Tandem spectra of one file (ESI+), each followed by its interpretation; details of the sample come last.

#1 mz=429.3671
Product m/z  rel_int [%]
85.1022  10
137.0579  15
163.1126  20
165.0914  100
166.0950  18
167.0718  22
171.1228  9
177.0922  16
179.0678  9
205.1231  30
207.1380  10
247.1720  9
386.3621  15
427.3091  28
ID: Mass differences fit HNCO to 386.3621. By mass alone: 165.0914 C10H13O2+. Tentative formulas, best first: C24H49N2O4+, score 0.15. Retention time: 9.4 min.

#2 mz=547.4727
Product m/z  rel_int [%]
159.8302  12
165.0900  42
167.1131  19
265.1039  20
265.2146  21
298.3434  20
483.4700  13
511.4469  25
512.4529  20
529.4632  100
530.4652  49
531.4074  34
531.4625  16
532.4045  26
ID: Tentative composition C35H63O4+. (p = 0.83). Retention time: 9.3 min.
Fragment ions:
- 165.0900 C10H13O2+
- 265.2146 C17H29O2+
- 511.4469 C35H59O2+
- 529.4632 C35H61O3+

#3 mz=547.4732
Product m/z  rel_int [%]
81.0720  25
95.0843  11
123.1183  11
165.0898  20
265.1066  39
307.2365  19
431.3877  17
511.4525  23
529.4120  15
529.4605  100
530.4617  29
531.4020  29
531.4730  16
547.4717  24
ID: Tentative composition C35H63O4+. Retention time: 9.3 min.

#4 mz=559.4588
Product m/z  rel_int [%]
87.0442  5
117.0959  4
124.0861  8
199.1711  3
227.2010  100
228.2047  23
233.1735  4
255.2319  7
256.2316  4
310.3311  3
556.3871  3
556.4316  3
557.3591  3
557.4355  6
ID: Likely formula C32H62O7 ([M+H]+, ion C32H63O7+). This scan alone may not settle the call. (p = 0.84). Retention time: 9.2 min.
Fragment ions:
- 87.0442 C4H7O2+
- 227.2010 C14H27O2+
- 233.1735 C12H25O4+
- 255.2319 C16H31O2+
Chance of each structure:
- CCCCCCCCCCCC(=O)OCCOCCOCCOCCOC(=O)CCCCCCCCCCC as [M+H]+: 0.38
- CCCCCCCCCCCC(=O)OCCOCCOCCOCCOCCOCCOCCCCCCCC as [M+H-H2O]+: 0.10
- none of these: 0.52

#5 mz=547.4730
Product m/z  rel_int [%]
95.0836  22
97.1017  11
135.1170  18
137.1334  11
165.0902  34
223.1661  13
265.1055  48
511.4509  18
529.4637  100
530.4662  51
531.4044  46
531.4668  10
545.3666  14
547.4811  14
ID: Tentative composition C35H63O4+. (p = 0.84). Retention time: 9.3 min.
Fragment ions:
- 97.1017 C7H13+
- 135.1170 C10H15+
- 165.0902 C10H13O2+
- 511.4509 C35H59O2+
- 529.4637 C35H61O3+
- 530.4662 C35H62O3+•

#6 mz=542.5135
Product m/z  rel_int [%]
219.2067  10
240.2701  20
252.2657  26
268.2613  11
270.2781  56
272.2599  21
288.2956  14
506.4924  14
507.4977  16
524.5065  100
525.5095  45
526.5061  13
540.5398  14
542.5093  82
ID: Ion formula C33H68NO4+; adduct and structure open. This scan alone may not settle the call. Retention time: 9.4 min.

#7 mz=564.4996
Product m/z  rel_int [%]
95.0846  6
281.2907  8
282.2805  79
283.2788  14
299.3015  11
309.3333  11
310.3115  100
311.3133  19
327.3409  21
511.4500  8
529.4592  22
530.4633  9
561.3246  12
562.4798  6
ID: Mass differences fit H2O + NH3 to 529.4592. By mass alone: 95.0846 C7H11+. Retention time: 9.3 min.

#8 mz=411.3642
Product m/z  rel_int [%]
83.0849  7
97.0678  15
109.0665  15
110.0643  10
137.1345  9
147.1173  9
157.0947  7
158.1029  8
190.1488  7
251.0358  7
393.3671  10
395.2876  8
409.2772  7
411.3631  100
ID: Tentative composition C29H47O+. This scan alone may not settle the call. Retention time: 9.5 min.

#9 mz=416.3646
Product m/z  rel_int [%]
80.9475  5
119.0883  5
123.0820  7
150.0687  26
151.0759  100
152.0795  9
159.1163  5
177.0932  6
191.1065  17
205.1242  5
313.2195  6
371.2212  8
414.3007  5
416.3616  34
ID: By mass alone: 159.1163 C12H15+, 151.0759 C9H11O2+. Retention time: 9.5 min.

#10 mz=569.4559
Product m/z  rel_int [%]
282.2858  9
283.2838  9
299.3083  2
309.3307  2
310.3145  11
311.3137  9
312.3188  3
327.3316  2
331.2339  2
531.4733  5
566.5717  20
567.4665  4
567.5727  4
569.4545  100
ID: Tentative composition C35H62NaO4+. This ion alone may not settle the call. Retention time: 9.3 min.

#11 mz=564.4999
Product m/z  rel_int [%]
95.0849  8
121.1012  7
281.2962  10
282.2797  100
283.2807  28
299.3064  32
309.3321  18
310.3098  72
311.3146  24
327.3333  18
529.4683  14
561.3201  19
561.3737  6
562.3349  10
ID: By mass alone: 121.1012 C9H13+, 95.0849 C7H11+. Retention time: 9.4 min.

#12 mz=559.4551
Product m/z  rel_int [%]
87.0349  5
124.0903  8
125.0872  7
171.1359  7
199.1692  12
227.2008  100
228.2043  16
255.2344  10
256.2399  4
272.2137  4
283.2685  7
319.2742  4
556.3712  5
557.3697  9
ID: Likely formula C32H62O7 ([M+H]+, ion C32H63O7+). This scan alone may not settle the call. (p = 0.84). Retention time: 9.3 min.
Fragment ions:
- 199.1692 C12H23O2+
- 227.2008 C14H27O2+
Chance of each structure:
- CCCCCCCCCCCC(=O)OCCOCCOCCOCCOC(=O)CCCCCCCCCCC as [M+H]+: 0.38
- CCCCCCCCCCCC(=O)OCCOCCOCCOCCOCCOCCOCCCCCCCC as [M+H-H2O]+: 0.10
- none of these: 0.52

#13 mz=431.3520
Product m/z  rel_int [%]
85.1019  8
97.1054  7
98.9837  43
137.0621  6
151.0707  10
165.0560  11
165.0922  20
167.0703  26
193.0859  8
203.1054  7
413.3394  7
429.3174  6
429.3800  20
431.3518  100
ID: Tentative composition C28H47O3+. This scan alone may not settle the call. Retention time: 9.2 min.

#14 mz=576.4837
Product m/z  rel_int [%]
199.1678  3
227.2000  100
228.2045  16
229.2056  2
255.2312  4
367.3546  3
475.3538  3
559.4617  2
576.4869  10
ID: [M+NH4]+ of C32H62O7; a weak lead is CCCCCCCCCCCC(=O)OCCOCCOCCOCCOC(=O)CCCCCCCCCCC or something close to it. Likely class: Glycerolipids. (p = 0.66). Retention time: 9.2 min.
Fragment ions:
- 227.2000 C14H27O2+
- 255.2312 C16H31O2+
- 576.4869 precursor
Chance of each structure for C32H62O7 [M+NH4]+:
- CCCCCCCCCCCC(=O)OCCOCCOCCOCCOC(=O)CCCCCCCCCCC: 0.66
- none of these: 0.34

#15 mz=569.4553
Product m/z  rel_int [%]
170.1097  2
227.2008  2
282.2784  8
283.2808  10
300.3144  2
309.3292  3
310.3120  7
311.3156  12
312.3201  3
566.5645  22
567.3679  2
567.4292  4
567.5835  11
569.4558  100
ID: Tentative composition C35H62NaO4+. This ion alone may not settle the call. Retention time: 9.3 min.

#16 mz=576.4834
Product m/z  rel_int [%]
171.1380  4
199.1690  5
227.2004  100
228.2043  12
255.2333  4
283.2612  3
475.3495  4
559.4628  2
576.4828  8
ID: [M+NH4]+ of C32H62O7; a weak lead is CCCCCCCCCCCC(=O)OCCOCCOCCOCCOC(=O)CCCCCCCCCCC or something close to it. Likely class: Glycerolipids. (p = 0.65). Retention time: 9.3 min.
Fragment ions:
- 199.1690 C12H23O2+
- 227.2004 C14H27O2+
- 576.4828 precursor
Chance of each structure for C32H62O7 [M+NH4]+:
- CCCCCCCCCCCC(=O)OCCOCCOCCOCCOC(=O)CCCCCCCCCCC: 0.65
- none of these: 0.35

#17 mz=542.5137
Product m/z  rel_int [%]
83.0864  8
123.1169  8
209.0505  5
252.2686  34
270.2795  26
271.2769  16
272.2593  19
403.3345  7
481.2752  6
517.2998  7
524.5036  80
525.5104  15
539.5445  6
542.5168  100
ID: Likely the lipid Cer 33:0;O3 (C33H67NO4, [M+H]+). (p = 0.75). Retention time: 9.4 min.
Fragment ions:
- 83.0864 C6H11+
- 123.1169 C9H15+
- 252.2686 C17H34N+
- 270.2795 C17H36NO+
- 272.2593 C16H34NO2+
- 524.5036 C33H66NO3+
- 542.5168 precursor

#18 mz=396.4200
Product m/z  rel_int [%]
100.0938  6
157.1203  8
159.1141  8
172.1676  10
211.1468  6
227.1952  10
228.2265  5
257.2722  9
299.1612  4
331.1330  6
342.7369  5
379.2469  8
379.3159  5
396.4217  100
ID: Tentative composition C26H54NO+. This scan alone may not settle the call. Retention time: 9.4 min.

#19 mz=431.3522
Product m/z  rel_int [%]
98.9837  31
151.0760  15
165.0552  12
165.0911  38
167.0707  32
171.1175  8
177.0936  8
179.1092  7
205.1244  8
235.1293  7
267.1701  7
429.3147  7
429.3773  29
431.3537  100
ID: Tentative composition C28H47O3+. This scan alone may not settle the call. Retention time: 9.3 min.

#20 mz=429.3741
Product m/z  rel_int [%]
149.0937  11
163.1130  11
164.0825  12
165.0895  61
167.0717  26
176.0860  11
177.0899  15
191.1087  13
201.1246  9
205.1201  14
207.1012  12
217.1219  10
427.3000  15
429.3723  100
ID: Tentative composition C29H49O2+. Retention time: 9.3 min.

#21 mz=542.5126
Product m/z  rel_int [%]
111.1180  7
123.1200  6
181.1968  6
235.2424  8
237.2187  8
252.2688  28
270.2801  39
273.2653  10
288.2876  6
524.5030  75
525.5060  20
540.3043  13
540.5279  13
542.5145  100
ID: Likely formula C33H67NO4 ([M+H]+, ion C33H68NO4+). Likely class: Sphingolipids. (p = 0.87). Retention time: 9.5 min.
Fragment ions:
- 235.2424 C17H31+
- 252.2688 C17H34N+
- 270.2801 C17H36NO+
- 288.2876 C17H38NO2+
- 524.5030 C33H66NO3+
- 542.5145 precursor

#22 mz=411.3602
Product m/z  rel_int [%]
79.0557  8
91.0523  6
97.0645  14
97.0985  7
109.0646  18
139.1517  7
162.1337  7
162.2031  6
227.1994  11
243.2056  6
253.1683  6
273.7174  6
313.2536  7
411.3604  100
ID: Tentative composition C29H47O+. This scan alone may not settle the call. Retention time: 9.5 min.

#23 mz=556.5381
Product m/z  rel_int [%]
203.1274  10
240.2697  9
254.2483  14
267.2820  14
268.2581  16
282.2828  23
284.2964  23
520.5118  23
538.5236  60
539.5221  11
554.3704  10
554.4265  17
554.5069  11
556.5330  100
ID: Not annotated. Retention time: 9.5 min.

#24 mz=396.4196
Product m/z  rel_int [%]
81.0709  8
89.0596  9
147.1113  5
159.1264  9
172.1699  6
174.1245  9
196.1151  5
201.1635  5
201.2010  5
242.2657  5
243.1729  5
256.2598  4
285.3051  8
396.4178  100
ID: Tentative composition C26H54NO+. This scan alone may not settle the call. Retention time: 9.4 min.

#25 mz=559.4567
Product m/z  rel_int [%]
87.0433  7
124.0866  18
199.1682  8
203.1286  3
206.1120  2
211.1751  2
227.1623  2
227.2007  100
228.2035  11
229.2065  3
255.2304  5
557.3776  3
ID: Tentative composition C32H63O7+. This scan alone may not settle the call. (p = 0.82). Retention time: 9.3 min.
Fragment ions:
- 87.0433 C4H7O2+
- 199.1682 C12H23O2+
- 227.2007 C14H27O2+
- 255.2304 C16H31O2+

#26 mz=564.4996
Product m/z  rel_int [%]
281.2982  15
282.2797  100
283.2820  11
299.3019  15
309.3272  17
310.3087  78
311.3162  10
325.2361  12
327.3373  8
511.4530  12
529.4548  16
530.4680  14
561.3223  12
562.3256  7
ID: Tentative formulas, best first: C35H66NO4+, score 0.67. Assuming C35H66NO4+: fragment formulas: 511.4530 C35H59O2+, 325.2361 C19H33O4+, 310.3087 C20H40NO+, 282.2797 C18H36NO+. Retention time: 9.3 min.

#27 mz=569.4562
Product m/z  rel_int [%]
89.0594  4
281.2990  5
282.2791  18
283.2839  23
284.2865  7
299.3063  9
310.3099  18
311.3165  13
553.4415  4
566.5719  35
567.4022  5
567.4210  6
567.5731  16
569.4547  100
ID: Tentative composition C35H62NaO4+. This ion alone may not settle the call. Much of the strong signal is not assigned to this ion. Retention time: 9.3 min.

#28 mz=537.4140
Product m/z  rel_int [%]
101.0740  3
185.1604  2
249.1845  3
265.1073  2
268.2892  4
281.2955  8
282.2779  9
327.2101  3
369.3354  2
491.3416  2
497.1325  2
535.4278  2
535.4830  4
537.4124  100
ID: Tentative composition C30H58NaO6+. This ion alone may not settle the call. Retention time: 9.3 min.

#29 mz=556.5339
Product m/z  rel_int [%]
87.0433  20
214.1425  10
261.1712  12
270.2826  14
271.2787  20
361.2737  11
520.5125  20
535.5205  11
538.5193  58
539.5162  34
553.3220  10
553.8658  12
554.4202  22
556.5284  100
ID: Mass differences fit 2 H2O to 520.5125. By mass alone: 87.0433 C4H7O2+. Retention time: 9.4 min.

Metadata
Organism or sample type: Homo sapiens
MS platform: maXis impact HD
Method: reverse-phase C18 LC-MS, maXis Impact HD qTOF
Material: stool (fecal swab)
Extract: 90% ethanol-water
Dataset: American Gut Phase 1 - Metabolomics
Repository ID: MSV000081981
